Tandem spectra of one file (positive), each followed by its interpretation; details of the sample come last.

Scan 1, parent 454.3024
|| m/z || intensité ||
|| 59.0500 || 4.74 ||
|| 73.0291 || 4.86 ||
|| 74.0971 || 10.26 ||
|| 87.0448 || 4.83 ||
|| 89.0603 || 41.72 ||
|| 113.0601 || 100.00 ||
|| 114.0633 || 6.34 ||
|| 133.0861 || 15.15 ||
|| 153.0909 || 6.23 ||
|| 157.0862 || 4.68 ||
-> Ion formula probably C21H44NO9+. tR 9.7 min.
Annotated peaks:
  m/z 59.0500 C3H7O+
  m/z 73.0291 C3H5O2+
  m/z 74.0971 C4H12N+
  m/z 87.0448 C4H7O2+
  m/z 89.0603 C4H9O2+
  m/z 113.0601 C6H9O2+
  m/z 153.0909 C9H13O2+
  m/z 157.0862 C8H13O3+

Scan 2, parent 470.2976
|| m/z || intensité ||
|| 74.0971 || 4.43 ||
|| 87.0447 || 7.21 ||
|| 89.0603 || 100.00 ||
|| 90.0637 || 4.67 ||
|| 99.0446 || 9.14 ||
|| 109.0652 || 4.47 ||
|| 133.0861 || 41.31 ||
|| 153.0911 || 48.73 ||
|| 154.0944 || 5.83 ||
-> Ion formula probably C21H44NO10+. tR 9.7 min.
Annotated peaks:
  m/z 87.0447 C4H7O2+
  m/z 89.0603 C4H9O2+
  m/z 99.0446 C5H7O2+
  m/z 109.0652 C7H9O+
  m/z 153.0911 C9H13O2+
Possible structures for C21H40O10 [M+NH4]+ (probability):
  C#CCOCCOCCOCCOCCOCCOCCOCCOCCOCCO: 29%
  not listed: 71%

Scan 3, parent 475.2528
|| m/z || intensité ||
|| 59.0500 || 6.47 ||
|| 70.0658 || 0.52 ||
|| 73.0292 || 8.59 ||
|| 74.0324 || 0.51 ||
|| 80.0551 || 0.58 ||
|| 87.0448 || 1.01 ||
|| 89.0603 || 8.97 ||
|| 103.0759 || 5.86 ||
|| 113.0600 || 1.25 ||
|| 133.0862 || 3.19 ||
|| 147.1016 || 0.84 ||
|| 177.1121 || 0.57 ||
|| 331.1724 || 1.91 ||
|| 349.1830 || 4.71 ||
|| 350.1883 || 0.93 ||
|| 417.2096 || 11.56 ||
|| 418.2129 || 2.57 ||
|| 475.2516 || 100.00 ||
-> By mass alone: 103.0759 C5H11O2+, 89.0603 C4H9O2+, 87.0448 C4H7O2+, 73.0292 C3H5O2+, 59.0500 C3H7O+. Commonly read as 89.0603 (polyethylene glycol unit), though other structures fit. Formula: undetermined. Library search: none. tR 9.7 min.

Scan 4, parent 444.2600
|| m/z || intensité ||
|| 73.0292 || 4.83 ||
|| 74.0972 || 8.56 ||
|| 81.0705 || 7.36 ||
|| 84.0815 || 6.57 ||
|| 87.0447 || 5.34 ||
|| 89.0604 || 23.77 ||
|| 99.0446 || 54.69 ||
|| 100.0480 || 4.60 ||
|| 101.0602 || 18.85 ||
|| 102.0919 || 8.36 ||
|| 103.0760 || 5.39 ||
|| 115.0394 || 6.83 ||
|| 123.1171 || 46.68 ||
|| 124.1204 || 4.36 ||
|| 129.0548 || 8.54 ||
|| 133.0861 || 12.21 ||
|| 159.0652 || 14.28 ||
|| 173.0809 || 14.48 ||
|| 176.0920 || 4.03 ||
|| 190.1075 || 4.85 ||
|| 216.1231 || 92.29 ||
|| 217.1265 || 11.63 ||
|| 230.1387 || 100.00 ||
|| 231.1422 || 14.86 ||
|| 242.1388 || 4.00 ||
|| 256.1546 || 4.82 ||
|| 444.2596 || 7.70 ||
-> Ion formula probably C22H38NO8+. tR 9.7 min.
Annotated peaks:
  m/z 73.0292 C3H5O2+
  m/z 74.0972 C4H12N+
  m/z 81.0705 C6H9+
  m/z 84.0815 C5H10N+
  m/z 87.0447 C4H7O2+
  m/z 89.0604 C4H9O2+
  m/z 99.0446 C5H7O2+
  m/z 101.0602 C5H9O2+
  m/z 102.0919 C5H12NO+
  m/z 103.0760 C5H11O2+
  m/z 115.0394 C5H7O3+
  m/z 123.1171 C9H15+
  m/z 129.0548 C6H9O3+
  m/z 159.0652 C7H11O4+
  m/z 173.0809 C8H13O4+
  m/z 176.0920 C7H14NO4+
  m/z 190.1075 C8H16NO4+
  m/z 216.1231 C10H18NO4+
  m/z 230.1387 C11H20NO4+
  m/z 242.1388 C12H20NO4+
  m/z 256.1546 C13H22NO4+ (loss of C9H16O4)
  m/z 444.2596 C22H38NO8+ (precursor)
Possible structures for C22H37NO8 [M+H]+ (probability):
  CCOC(=O)CCC(=O)OCCN1C(C)(C)CC(OC(=O)CCC(=O)OC)CC1(C)C (in silico): 12%
  not listed: 88%

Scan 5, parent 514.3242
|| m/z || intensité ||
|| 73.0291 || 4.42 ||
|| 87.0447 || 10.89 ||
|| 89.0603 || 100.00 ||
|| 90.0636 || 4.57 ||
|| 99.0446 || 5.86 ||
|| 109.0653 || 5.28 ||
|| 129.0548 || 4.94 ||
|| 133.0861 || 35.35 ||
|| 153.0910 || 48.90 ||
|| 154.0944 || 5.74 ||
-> By mass alone: 109.0653 C7H9O+, 99.0446 C5H7O2+, 89.0603 C4H9O2+, 87.0447 C4H7O2+. Commonly read as 89.0603 (polyethylene glycol unit), though other structures fit. Ranked ion formulas (unconfirmed): C23H48NO11+ (89% of fragment height). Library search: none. tR 9.7 min.

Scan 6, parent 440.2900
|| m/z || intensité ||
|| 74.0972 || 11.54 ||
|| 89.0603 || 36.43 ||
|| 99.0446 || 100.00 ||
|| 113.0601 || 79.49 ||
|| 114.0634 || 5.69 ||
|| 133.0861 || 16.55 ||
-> By mass alone: 99.0446 C5H7O2+, 89.0603 C4H9O2+, 74.0972 C4H12N+. Commonly read as 89.0603 (polyethylene glycol unit), though other structures fit. Formula: undetermined. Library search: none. tR 9.7 min.

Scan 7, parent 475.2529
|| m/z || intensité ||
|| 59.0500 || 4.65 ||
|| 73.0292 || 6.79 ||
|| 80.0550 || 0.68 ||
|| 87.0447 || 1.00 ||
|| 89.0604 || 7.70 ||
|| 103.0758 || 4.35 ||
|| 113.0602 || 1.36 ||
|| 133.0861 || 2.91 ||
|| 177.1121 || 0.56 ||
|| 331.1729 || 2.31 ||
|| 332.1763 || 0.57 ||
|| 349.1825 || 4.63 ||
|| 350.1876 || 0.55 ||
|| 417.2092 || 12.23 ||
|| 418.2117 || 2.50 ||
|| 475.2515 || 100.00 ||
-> By mass alone: 113.0602 C6H9O2+, 103.0758 C5H11O2+, 89.0604 C4H9O2+, 87.0447 C4H7O2+, 73.0292 C3H5O2+, 59.0500 C3H7O+. Commonly read as 89.0604 (polyethylene glycol unit), though other structures fit. Formula: undetermined. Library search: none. tR 9.7 min.

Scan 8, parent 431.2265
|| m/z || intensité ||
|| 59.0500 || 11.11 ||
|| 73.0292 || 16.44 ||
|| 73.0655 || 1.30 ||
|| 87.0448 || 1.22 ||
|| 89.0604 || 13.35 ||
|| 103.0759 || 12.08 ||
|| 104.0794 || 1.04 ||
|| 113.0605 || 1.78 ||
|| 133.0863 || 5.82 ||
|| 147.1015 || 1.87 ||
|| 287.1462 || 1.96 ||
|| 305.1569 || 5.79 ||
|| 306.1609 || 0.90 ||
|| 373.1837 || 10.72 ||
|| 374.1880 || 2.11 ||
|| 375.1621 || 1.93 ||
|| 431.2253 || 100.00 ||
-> Tentatively C#CCOCCOCCOCCOCCOCCOCCOCCOCCO (C19H36O9, [M+Na]+). Another ion of the same compound would help confirm this. tR 9.7 min.
Annotated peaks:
  m/z 59.0500 C3H7O+
  m/z 73.0292 C3H5O2+
  m/z 73.0655 C4H9O+
  m/z 87.0448 C4H7O2+
  m/z 89.0604 C4H9O2+
  m/z 103.0759 C5H11O2+
  m/z 113.0605 C6H9O2+
  m/z 147.1015 C7H15O3+
  m/z 305.1569 C12H26NaO7+ (loss of C7H10O2)
  m/z 373.1837 C16H30NaO8+ (loss of C3H6O)
  m/z 431.2253 C19H36NaO9+ (precursor)

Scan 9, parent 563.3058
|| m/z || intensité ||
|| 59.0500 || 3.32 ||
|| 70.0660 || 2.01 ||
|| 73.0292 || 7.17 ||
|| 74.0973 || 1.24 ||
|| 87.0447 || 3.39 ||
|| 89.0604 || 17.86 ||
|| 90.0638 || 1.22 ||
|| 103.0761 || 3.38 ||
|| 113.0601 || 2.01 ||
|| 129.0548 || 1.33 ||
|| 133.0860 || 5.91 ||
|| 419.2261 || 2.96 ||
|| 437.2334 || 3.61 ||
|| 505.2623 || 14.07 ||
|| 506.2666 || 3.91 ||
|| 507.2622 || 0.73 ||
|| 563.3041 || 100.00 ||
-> By mass alone: 103.0761 C5H11O2+, 89.0604 C4H9O2+, 87.0447 C4H7O2+, 74.0973 C4H12N+, 73.0292 C3H5O2+, 70.0660 C4H8N+, 59.0500 C3H7O+. Commonly read as 89.0604 (polyethylene glycol unit), though other structures fit. Formula: undetermined. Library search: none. tR 9.7 min.

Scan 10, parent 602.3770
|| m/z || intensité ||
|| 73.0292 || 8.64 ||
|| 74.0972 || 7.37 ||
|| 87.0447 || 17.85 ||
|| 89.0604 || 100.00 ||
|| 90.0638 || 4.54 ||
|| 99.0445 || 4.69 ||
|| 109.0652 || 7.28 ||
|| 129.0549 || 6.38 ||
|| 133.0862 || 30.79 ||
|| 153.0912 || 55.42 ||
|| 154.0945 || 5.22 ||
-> By mass alone: 89.0604 C4H9O2+, 87.0447 C4H7O2+, 74.0972 C4H12N+, 73.0292 C3H5O2+. Commonly read as 89.0604 (polyethylene glycol unit), though other structures fit. Ranked ion formulas (unconfirmed): C27H56NO13+ (90% of fragment height). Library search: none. tR 9.7 min.

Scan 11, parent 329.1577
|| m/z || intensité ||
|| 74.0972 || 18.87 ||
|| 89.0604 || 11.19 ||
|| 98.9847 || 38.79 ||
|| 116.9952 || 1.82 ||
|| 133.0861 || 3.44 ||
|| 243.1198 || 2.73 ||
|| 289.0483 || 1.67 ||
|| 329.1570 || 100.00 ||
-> By mass alone: 89.0604 C4H9O2+, 74.0972 C4H12N+. Commonly read as 89.0604 (polyethylene glycol unit), though other structures fit. Formula: undetermined. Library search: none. tR 9.7 min.

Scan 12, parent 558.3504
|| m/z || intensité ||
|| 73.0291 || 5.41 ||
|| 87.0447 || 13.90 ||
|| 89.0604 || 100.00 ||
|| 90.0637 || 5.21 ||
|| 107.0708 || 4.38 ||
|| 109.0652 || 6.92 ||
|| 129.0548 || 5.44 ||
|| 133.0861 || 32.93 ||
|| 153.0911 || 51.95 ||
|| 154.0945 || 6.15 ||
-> By mass alone: 109.0652 C7H9O+, 89.0604 C4H9O2+, 87.0447 C4H7O2+, 73.0291 C3H5O2+. Commonly read as 89.0604 (polyethylene glycol unit), though other structures fit. Ranked ion formulas (unconfirmed): C25H52NO12+ (89% of fragment height). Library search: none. tR 9.7 min.

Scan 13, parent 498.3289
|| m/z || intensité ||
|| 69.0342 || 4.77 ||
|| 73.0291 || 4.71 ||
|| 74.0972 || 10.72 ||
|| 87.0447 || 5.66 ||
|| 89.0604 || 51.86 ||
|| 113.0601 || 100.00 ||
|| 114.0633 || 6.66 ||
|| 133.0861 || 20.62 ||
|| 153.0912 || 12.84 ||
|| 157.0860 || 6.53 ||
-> By mass alone: 89.0604 C4H9O2+, 87.0447 C4H7O2+, 74.0972 C4H12N+. Commonly read as 89.0604 (polyethylene glycol unit), though other structures fit. Ranked ion formulas (unconfirmed): C23H48NO10+ (87% of fragment height). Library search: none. tR 9.7 min.

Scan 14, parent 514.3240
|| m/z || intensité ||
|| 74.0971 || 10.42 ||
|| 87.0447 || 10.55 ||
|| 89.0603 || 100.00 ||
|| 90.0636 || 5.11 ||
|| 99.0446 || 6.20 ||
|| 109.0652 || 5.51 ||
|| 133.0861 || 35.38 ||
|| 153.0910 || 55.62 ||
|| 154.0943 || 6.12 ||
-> By mass alone: 99.0446 C5H7O2+, 89.0603 C4H9O2+, 87.0447 C4H7O2+, 74.0971 C4H12N+. Commonly read as 89.0603 (polyethylene glycol unit), though other structures fit. Ranked ion formulas (unconfirmed): C23H48NO11+ (89% of fragment height). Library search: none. tR 9.7 min.

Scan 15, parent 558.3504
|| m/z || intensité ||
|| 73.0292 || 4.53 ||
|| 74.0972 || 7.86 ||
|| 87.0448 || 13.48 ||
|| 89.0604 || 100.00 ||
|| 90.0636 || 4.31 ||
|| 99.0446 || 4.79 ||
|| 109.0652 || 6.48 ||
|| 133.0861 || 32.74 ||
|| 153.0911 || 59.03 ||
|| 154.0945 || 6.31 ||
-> By mass alone: 109.0652 C7H9O+, 89.0604 C4H9O2+, 87.0448 C4H7O2+, 74.0972 C4H12N+. Commonly read as 89.0604 (polyethylene glycol unit), though other structures fit. Ranked ion formulas (unconfirmed): C25H52NO12+ (90% of fragment height). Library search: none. tR 9.7 min.

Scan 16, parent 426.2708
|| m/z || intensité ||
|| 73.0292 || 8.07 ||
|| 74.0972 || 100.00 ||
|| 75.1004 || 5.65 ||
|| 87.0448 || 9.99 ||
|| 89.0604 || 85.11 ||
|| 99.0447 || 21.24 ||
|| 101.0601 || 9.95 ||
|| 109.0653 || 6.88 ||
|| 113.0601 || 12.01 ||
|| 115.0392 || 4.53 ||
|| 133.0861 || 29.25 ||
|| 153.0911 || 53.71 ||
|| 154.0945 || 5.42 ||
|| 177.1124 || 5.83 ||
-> Ion formula probably C19H40NO9+. tR 9.8 min.
Annotated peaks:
  m/z 73.0292 C3H5O2+
  m/z 87.0448 C4H7O2+
  m/z 89.0604 C4H9O2+
  m/z 99.0447 C5H7O2+
  m/z 101.0601 C5H9O2+
  m/z 109.0653 C7H9O+
  m/z 113.0601 C6H9O2+
  m/z 115.0392 C5H7O3+
  m/z 153.0911 C9H13O2+
  m/z 177.1124 C8H17O4+

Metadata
Source: Theonella swinhoei
Instrument: Q Exactive
Strain: yellow chemotype
Title: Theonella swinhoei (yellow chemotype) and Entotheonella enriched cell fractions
